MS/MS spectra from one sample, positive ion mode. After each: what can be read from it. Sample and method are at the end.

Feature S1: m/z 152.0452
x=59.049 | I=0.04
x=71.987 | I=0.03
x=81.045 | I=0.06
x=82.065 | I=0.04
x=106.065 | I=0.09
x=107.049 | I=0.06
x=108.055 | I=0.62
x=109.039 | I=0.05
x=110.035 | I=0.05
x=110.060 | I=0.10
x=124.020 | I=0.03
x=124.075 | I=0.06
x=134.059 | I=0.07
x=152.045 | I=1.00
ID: Likely formula C6H5N3O2 ([M+H]+, ion C6H6N3O2+). Elutes at 155 s.
Fragment ions: m/z 81.045 C4H5N2+; m/z 108.055 C5H6N3+; m/z 109.039 C5H5N2O+; m/z 110.035 C4H4N3O+; m/z 152.045 C6H6N3O2+ precursor

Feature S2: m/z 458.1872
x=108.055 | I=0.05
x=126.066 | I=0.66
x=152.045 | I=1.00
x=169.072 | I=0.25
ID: Low-mass fragments fit 169.072 C6H9N4O2+, 152.045 C6H6N3O2+, 126.066 C5H8N3O+, 108.055 C5H6N3+. Formula candidates: C18H28N5O9+ 0.17. Elutes at 156 s.

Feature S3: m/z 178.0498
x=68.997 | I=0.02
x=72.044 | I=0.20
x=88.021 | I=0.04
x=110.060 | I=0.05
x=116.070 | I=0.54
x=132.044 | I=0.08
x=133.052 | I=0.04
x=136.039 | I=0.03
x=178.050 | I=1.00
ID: Composition C9H8NO3+; not identified further. Possibly formed in the source. Elutes at 213 s.

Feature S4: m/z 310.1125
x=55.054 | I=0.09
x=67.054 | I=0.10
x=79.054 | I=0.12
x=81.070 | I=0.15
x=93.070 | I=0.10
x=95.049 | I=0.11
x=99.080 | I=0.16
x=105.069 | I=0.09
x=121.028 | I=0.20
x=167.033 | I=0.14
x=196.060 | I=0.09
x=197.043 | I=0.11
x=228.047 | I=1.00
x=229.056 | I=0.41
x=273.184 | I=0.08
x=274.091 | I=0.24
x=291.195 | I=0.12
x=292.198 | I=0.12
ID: Tentatively N-acetylneuraminate, CC(=O)NC1C(O)CC(O)(C(=O)O)OC1C(O)C(O)CO or a related isomer (C11H19NO9, [M+H]+). Elutes at 264 s.
Ranked candidates for C11H19NO9 [M+H]+: 33% N-acetylneuraminate, CC(=O)NC1C(O)CC(O)(C(=O)O)OC1C(O)C(O)CO; 8% CC(=O)NC(C(O)C(O)CO)C1OC(O)(C(=O)O)CC1O; 8% Aceneuramic acid, CC(=O)NC(C(O)CC(=O)C(=O)O)C(O)C(O)C(O)CO; 5% CC(=O)NC1C(O)CC2(OC1C(O)C(O)CO)OC2(O)O; 5% CC(=O)NC1C(C(=O)O)OC(C(O)C(O)CO)C(O)C1O; 41% not listed
Fragment ions: m/z 55.054 C4H7+; m/z 67.054 C5H7+; m/z 79.054 C6H7+; m/z 81.070 C6H9+; m/z 93.070 C7H9+; m/z 95.049 C6H7O+; m/z 99.080 C6H11O+; m/z 105.069 C8H9+; m/z 121.028 C7H5O2+; m/z 167.033 C8H7O4+; m/z 196.060 C9H10NO4+; m/z 197.043 C9H9O5+; m/z 229.056 C6H13O9+; m/z 274.091 C11H16NO7+

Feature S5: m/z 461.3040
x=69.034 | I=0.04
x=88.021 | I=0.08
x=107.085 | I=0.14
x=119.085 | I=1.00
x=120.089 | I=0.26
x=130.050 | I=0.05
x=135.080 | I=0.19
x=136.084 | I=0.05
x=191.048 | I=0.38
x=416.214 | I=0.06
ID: Low-mass fragments fit 135.080 C9H11O+, 119.085 C9H11+, 107.085 C8H11+. Formula candidates: C23H45N2O5S+ 0.12. Elutes at 405 s.

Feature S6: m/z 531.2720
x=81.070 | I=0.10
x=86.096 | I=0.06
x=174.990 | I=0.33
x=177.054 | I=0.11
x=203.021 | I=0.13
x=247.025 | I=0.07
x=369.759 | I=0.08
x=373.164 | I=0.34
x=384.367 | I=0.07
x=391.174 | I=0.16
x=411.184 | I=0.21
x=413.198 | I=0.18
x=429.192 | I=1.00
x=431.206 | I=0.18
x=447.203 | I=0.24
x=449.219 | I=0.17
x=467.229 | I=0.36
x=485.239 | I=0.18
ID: Low-mass fragments fit 86.096 C5H12N+, 81.070 C6H9+. Elutes at 472 s.

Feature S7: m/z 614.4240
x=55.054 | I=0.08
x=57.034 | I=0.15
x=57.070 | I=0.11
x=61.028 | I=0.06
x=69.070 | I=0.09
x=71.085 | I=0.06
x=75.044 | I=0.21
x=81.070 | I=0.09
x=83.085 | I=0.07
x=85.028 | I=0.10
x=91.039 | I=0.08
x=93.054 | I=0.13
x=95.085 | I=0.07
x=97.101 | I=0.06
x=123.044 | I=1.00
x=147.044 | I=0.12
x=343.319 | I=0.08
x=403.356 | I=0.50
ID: Best ion formula, uncertain: C33H60NO9+. A better scan would help confirm this. Elutes at 485 s.
Fragment ions: m/z 55.054 C4H7+; m/z 57.034 C3H5O+; m/z 57.070 C4H9+; m/z 61.028 C2H5O2+; m/z 69.070 C5H9+; m/z 71.085 C5H11+; m/z 75.044 C3H7O2+; m/z 81.070 C6H9+; m/z 83.085 C6H11+; m/z 85.028 C4H5O2+; m/z 91.039 C3H7O3+; m/z 93.054 C3H9O3+; m/z 95.085 C7H11+; m/z 97.101 C7H13+; m/z 123.044 C7H7O2+; m/z 147.044 C9H7O2+; m/z 343.319 C21H43O3+; m/z 403.356 C27H47O2+

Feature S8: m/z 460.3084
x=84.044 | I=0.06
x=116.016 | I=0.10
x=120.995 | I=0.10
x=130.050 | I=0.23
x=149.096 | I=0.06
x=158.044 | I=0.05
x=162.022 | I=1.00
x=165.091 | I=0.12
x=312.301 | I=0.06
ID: Formula candidates: C24H46NO5S+ 0.72. If right, neutral C24H45NO5S, [M+H]+. If C24H46NO5S+: peaks explained: 165.091 C10H13O2+, 162.022 C5H8NO3S+, 158.044 C6H8NO4+, 149.096 C10H13O+, 130.050 C5H8NO3+, 120.995 C3H5O3S+, 116.016 C4H6NOS+, 84.044 C4H6NO+. Elutes at 519 s.

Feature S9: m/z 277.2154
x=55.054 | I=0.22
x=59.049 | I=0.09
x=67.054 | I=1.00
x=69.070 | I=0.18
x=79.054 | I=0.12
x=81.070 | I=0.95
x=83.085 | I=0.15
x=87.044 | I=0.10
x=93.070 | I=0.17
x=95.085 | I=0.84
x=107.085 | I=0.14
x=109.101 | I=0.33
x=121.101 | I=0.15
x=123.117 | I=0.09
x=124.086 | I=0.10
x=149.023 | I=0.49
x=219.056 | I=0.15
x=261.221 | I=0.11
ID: Best ion formula, uncertain: C18H29O2+. Elutes at 530 s.
Fragment ions: m/z 55.054 C4H7+; m/z 59.049 C3H7O+; m/z 67.054 C5H7+; m/z 69.070 C5H9+; m/z 79.054 C6H7+; m/z 81.070 C6H9+; m/z 83.085 C6H11+; m/z 87.044 C4H7O2+; m/z 93.070 C7H9+; m/z 95.085 C7H11+; m/z 107.085 C8H11+; m/z 109.101 C8H13+; m/z 121.101 C9H13+; m/z 123.117 C9H15+

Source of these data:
Organism: Mus musculus
MS platform: Q Exactive
Sample metadata: extract: 70% methanol; material: feces
Title: BAAT knockout mouse metabolome
MassIVE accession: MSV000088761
